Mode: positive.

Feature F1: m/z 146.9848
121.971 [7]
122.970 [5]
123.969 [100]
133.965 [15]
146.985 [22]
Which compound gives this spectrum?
Reads as inorganic or metal-containing ion. Confidence 0.80. Eluted at 9.8 min.

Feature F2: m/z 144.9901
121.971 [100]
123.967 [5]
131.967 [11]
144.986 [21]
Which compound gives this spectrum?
Reads as inorganic or metal-containing ion. Confidence 0.80. Eluted at 9.8 min.

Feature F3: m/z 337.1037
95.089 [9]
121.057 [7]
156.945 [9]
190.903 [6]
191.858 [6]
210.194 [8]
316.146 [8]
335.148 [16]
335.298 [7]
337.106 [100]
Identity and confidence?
Tentative composition C18H18NaO5+. This scan alone may not settle the call. Eluted at 9.8 min.

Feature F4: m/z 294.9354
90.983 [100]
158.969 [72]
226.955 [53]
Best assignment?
Reads as inorganic or metal-containing ion. Confidence 0.80. Eluted at 9.9 min.

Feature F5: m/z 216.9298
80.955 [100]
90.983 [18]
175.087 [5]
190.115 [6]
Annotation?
Reads as inorganic or metal-containing ion. This scan alone may not settle the call. Confidence 0.52. Eluted at 9.9 min.

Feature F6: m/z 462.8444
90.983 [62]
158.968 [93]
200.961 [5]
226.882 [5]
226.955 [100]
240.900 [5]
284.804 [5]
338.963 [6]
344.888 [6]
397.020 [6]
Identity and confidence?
Reads as inorganic or metal-containing ion. Confidence 0.80. Eluted at 10.0 min.

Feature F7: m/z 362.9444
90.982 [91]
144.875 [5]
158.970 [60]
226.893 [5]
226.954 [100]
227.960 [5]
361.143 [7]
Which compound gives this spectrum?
Reads as inorganic or metal-containing ion. This scan alone may not settle the call. Confidence 0.76. Eluted at 10.0 min.

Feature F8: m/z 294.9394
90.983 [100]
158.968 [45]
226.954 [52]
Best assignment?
Reads as inorganic or metal-containing ion. Confidence 0.80. Eluted at 10.1 min.

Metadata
Mass spectrometer: impact
Run type: blank
Method: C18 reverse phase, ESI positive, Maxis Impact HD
Study: Malawi Legume Study
Repository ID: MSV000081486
